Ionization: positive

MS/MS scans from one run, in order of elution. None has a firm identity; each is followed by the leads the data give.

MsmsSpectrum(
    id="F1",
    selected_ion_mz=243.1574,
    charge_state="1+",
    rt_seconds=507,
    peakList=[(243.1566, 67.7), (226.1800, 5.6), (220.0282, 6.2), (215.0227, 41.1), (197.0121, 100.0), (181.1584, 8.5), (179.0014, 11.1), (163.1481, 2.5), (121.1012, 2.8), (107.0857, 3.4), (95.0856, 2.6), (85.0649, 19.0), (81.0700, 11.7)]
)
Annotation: Small ions: 85.0649 C5H9O+, 81.0700 C6H9+.

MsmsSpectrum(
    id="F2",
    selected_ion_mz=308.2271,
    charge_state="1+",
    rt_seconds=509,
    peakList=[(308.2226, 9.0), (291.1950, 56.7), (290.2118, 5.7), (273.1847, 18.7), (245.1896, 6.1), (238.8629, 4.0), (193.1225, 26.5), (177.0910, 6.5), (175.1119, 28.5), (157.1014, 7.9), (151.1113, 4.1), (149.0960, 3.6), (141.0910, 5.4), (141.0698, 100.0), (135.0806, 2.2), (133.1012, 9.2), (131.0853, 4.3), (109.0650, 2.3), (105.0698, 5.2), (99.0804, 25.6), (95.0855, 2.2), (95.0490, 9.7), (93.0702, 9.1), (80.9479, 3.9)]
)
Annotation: Small ions: 105.0698 C8H9+, 99.0804 C6H11O+, 93.0702 C7H9+.

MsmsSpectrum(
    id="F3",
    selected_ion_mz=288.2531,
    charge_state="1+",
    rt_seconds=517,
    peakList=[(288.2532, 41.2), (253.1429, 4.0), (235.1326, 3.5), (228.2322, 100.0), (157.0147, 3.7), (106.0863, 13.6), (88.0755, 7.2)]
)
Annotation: Neutral losses: C2H4O2 to 228.2322. Likely formula C16H33NO3 ([M+H]+, ion C16H34NO3+). Estimated probability 0.88.

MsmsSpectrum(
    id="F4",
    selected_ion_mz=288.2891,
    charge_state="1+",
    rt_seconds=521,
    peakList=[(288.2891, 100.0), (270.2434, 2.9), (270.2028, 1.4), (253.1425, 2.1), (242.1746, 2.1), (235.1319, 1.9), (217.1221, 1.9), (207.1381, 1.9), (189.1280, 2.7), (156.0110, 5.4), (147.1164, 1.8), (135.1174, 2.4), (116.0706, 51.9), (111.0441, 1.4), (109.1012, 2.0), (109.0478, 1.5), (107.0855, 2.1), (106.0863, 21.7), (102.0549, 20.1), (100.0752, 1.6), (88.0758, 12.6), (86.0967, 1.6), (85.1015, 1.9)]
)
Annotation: Composition C17H38NO2+; not identified further.

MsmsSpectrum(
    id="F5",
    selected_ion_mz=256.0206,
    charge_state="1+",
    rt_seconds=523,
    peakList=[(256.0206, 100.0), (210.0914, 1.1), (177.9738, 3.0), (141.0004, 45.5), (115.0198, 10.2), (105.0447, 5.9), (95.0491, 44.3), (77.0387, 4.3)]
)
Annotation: [M+H]+ of C9H9N3O2S2, probably N-(5-methyl-1,3,4-thiadiazol-2-yl)benzenesulfonamide, Cc1nnc(NS(=O)(=O)c2ccccc2)s1. Likely class: Benzene and substituted derivatives. Estimated probability 0.72.
Possible structures for C9H9N3O2S2 [M+H]+ (probability): 0.72 N-(5-methyl-1,3,4-thiadiazol-2-yl)benzenesulfonamide, Cc1nnc(NS(=O)(=O)c2ccccc2)s1; 0.12 N-(3-methyl-1,2,4-thiadiazol-5-yl)benzenesulfonamide, Cc1nsc(NS(=O)(=O)c2ccccc2)n1; 0.16 other

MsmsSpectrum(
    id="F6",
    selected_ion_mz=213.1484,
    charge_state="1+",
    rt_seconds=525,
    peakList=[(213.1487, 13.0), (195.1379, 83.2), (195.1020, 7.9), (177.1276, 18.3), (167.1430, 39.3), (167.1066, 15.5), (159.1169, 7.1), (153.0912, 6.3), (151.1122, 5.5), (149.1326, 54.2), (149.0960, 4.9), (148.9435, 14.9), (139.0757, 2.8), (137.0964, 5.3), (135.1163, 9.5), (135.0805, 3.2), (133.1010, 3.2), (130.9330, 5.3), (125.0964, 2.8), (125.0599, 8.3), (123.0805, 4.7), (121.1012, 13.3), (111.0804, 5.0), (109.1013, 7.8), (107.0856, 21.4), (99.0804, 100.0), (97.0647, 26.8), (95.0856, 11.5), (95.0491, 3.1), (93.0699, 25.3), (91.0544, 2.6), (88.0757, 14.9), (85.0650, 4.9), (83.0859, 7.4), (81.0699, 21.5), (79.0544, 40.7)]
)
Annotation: Neutral losses: H2O to 195.1379, 2 H2O to 177.1276, CH2O2 to 167.1430, CH2O2 + H2O to 149.1326. Likely formula C12H20O3 ([M+H]+, ion C12H21O3+). Estimated probability 0.82.

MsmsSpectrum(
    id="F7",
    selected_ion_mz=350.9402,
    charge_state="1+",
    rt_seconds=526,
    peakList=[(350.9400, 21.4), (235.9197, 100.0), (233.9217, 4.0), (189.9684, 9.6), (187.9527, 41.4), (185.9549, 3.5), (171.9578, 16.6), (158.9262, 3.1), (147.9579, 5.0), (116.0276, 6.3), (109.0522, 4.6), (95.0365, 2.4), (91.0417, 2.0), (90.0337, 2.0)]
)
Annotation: Reads as inorganic or metal-containing ion. Estimated probability 0.65.

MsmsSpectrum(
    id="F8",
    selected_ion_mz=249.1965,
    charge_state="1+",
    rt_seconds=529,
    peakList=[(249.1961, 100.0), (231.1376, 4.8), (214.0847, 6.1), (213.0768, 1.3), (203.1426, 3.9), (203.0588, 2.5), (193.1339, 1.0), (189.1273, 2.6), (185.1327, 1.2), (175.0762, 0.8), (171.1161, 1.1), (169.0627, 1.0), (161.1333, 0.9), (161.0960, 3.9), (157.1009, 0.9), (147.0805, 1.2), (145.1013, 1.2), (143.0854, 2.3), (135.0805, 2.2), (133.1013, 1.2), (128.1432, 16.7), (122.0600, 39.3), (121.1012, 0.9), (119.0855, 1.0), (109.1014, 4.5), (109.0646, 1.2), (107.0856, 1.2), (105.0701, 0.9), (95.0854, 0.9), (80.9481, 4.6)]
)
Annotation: Likely formula C15H24N2O ([M+H]+, ion C15H25N2O+). Estimated probability 0.80.
Possible structures for C15H24N2O [M+H]+ (probability): 0.07 4-amino-2-[(4-propan-2-ylpiperidin-1-yl)methyl]phenol, CC(C)C1CCN(Cc2cc(N)ccc2O)CC1; 0.05 4-amino-2-[(2-ethylazepan-1-yl)methyl]phenol, CCC1CCCCCN1Cc1cc(N)ccc1O; 0.04 4-amino-2-[(2-propylpiperidin-1-yl)methyl]phenol, CCCC1CCCCN1Cc1cc(N)ccc1O; 0.04 4-amino-2-[(4,4-dimethylazepan-1-yl)methyl]phenol, CC1(C)CCCN(Cc2cc(N)ccc2O)CC1; 0.04 4-amino-2-[(4-ethyl-4-methylpiperidin-1-yl)methyl]phenol, CCC1(C)CCN(Cc2cc(N)ccc2O)CC1; 0.76 other

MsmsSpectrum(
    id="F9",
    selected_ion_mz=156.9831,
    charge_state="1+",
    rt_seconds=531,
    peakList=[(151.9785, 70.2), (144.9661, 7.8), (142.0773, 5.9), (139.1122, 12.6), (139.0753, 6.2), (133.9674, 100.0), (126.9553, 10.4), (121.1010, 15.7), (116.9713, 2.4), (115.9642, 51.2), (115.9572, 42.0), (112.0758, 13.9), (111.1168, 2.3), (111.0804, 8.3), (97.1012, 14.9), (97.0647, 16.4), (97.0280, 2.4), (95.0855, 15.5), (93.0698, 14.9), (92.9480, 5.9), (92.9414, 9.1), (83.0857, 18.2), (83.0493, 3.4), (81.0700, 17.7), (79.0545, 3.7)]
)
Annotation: No annotation.

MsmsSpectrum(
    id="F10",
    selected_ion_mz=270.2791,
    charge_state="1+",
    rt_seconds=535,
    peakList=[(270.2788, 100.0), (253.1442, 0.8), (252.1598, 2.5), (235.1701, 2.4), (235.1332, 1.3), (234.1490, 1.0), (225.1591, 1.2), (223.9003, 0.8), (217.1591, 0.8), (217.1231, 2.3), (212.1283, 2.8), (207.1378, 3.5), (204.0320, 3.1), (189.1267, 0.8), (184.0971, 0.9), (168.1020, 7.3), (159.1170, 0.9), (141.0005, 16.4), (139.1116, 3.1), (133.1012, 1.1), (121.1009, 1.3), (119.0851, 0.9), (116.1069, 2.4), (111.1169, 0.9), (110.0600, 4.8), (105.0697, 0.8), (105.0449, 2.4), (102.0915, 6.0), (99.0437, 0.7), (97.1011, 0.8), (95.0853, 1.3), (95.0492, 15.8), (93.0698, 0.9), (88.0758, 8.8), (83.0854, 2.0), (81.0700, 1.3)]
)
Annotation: Best ion formula, uncertain: C17H36NO+.

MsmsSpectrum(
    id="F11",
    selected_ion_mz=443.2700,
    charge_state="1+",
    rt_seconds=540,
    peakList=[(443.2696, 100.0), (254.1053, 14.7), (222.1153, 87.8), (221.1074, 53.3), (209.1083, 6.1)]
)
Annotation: Formula candidates: C29H35N2O2+ (score 0.21, explains 81%).

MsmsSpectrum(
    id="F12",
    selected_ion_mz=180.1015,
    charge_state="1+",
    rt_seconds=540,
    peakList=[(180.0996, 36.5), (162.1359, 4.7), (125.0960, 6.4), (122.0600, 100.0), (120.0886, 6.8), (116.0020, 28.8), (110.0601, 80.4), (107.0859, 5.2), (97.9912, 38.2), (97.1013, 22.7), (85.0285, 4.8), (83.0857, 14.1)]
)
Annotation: Likely formula C10H13NO2 ([M+H]+, ion C10H14NO2+). Estimated probability 0.86.

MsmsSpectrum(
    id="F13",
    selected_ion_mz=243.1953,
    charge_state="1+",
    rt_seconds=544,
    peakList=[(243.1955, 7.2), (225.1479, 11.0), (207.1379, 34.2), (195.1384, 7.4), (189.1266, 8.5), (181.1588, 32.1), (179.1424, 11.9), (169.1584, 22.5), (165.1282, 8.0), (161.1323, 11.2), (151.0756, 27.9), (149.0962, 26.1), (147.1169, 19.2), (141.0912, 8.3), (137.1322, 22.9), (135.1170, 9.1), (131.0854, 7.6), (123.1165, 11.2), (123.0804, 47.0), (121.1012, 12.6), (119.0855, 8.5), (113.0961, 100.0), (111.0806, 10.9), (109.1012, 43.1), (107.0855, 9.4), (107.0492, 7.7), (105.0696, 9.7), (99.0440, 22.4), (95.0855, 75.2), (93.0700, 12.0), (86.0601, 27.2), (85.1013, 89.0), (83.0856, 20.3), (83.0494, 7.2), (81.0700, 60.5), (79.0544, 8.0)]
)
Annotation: Fragment formulas: 113.0961 C7H13O+, 85.1013 C6H13+. Likely formula C14H26O3 ([M+H]+, ion C14H27O3+). Estimated probability 0.88.

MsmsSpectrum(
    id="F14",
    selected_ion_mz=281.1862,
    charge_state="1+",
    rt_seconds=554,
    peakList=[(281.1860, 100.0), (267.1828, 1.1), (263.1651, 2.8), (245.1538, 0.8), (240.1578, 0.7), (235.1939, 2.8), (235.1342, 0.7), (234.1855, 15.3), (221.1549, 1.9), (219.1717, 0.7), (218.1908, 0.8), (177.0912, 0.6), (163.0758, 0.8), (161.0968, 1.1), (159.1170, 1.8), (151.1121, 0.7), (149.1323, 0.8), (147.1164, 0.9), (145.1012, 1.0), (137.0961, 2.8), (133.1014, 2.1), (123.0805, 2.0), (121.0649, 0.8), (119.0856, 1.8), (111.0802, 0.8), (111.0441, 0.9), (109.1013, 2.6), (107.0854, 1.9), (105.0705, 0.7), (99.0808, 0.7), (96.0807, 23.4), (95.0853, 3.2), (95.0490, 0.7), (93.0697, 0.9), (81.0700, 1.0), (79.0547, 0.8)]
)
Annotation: Small ions: 137.0961 C9H13O+, 133.1014 C10H13+, 109.1013 C8H13+, 96.0807 C6H10N+, 95.0853 C7H11+. Formula candidates: C15H25N2O3+ (score 0.59, explains 91%). The first would be C15H24N2O3 as [M+H]+.

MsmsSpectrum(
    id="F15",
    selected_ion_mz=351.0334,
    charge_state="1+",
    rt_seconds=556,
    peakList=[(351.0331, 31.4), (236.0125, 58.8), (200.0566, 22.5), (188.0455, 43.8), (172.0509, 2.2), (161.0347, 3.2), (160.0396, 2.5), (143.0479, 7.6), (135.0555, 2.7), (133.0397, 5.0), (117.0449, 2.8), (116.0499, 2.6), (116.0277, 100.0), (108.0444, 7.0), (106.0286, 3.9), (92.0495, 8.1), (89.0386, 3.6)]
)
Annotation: Small ions: 108.0444 C6H6NO+, 92.0495 C6H6N+.

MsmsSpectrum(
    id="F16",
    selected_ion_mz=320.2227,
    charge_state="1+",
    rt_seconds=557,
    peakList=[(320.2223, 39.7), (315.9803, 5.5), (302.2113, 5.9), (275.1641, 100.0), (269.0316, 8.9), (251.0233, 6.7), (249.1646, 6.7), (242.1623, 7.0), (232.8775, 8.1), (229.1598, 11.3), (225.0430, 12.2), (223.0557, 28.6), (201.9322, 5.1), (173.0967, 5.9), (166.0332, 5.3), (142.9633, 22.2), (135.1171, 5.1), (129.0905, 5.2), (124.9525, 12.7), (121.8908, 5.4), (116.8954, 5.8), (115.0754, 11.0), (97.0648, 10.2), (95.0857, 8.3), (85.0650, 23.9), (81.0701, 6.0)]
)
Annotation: Neutral losses: C2H7N to 275.1641, C3H9NO2 to 229.1598. Peaks explained: 275.1641 C17H23O3+, 85.0650 C5H9O+. Best ion formula, uncertain: C19H30NO3+. Estimated probability 0.86.
